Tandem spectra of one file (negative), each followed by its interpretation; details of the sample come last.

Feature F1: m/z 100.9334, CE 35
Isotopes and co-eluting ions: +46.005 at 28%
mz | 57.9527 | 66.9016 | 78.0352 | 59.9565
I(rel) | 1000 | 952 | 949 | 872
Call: Likely inorganic or metal-containing ion. Confidence 0.65. It comes off at 12.4 min.

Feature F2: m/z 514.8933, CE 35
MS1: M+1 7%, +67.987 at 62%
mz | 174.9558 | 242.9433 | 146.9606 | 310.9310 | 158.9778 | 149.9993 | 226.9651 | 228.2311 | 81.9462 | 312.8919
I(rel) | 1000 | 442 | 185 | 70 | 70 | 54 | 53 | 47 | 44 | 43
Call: Likely inorganic or metal-containing ion. This scan alone may not settle the call. Confidence 0.78. It comes off at 12.4 min.

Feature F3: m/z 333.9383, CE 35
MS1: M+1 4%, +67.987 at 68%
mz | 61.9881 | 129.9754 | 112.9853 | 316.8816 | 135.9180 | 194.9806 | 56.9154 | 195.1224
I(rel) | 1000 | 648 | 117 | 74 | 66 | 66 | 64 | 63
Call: Reads as salt cluster ion (C4H4NO11Na4-). Confidence 0.94. It comes off at 12.4 min.

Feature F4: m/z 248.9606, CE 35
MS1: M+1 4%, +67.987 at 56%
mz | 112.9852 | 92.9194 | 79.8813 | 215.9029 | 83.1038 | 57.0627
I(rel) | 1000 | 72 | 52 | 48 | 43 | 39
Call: Likely inorganic or metal-containing ion. Confidence 0.65. It comes off at 12.4 min.

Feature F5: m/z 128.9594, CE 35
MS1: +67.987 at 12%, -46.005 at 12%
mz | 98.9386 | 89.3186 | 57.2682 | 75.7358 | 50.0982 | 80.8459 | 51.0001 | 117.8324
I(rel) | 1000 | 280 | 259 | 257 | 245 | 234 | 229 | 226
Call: Likely inorganic or metal-containing ion. This scan alone may not settle the call. Confidence 0.78. It comes off at 12.2 min.

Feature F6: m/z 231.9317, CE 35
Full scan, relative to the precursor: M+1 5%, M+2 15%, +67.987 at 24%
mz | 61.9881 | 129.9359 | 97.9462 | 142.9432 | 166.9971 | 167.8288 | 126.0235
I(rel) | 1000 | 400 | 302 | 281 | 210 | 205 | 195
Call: Likely inorganic or metal-containing ion. Confidence 0.80. It comes off at 12.4 min.

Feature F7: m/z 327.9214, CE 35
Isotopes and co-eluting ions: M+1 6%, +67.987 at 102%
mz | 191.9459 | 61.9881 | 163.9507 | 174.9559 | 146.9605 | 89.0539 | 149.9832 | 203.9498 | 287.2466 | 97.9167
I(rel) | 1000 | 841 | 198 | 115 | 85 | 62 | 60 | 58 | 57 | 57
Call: Likely inorganic or metal-containing ion. Confidence 0.80. It comes off at 12.2 min.

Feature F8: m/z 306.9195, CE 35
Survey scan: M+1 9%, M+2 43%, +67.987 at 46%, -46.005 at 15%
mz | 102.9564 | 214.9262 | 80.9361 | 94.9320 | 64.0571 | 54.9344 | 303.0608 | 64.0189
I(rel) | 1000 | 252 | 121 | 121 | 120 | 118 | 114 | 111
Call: Likely inorganic or metal-containing ion. Confidence 0.65. It comes off at 12.4 min.

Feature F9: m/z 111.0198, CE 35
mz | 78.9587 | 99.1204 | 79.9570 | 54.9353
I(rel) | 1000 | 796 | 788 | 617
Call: Likely inorganic or metal-containing ion. Confidence 0.65. It comes off at 12.3 min.

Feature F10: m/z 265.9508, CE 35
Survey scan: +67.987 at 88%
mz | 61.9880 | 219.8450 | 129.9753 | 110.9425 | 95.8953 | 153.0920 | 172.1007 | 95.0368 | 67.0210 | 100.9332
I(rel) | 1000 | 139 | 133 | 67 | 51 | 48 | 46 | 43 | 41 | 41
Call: Reads as salt cluster ion (C3H3NO9Na3-). Confidence 0.97. It comes off at 12.3 min.

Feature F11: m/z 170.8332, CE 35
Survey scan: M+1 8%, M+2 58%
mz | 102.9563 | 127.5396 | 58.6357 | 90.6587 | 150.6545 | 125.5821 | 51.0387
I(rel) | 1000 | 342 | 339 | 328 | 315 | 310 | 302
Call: Likely inorganic or metal-containing ion. This scan alone may not settle the call. Confidence 0.78. It comes off at 12.3 min.

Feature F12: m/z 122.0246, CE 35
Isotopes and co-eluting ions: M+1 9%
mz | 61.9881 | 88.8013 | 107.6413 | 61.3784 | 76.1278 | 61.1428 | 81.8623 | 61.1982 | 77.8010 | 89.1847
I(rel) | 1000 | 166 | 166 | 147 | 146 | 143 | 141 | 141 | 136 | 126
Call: Ion formula probably C6H4NO2-. This scan alone may not settle the call. Much of the strong signal is not assigned to this ion. It comes off at 12.3 min.

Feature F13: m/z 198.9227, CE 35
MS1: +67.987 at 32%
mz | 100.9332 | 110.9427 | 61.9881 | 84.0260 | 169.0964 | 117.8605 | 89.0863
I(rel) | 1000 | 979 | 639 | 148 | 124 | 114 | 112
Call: Likely inorganic or metal-containing ion. Confidence 0.80. It comes off at 12.2 min.

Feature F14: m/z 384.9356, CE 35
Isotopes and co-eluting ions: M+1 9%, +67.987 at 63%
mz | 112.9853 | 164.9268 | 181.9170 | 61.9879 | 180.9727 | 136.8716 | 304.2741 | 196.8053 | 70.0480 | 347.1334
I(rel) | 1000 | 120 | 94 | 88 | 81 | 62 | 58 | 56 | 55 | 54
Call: Likely inorganic or metal-containing ion. Confidence 0.80. It comes off at 12.2 min.

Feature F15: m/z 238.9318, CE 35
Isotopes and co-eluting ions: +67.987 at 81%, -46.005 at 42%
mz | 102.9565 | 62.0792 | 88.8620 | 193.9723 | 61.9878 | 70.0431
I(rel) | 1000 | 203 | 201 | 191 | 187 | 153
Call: Likely inorganic or metal-containing ion. Confidence 0.65. It comes off at 12.3 min.

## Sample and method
Species: Vibrio cholerae
Acquired on: Thermo Fusion Orbitrap
Study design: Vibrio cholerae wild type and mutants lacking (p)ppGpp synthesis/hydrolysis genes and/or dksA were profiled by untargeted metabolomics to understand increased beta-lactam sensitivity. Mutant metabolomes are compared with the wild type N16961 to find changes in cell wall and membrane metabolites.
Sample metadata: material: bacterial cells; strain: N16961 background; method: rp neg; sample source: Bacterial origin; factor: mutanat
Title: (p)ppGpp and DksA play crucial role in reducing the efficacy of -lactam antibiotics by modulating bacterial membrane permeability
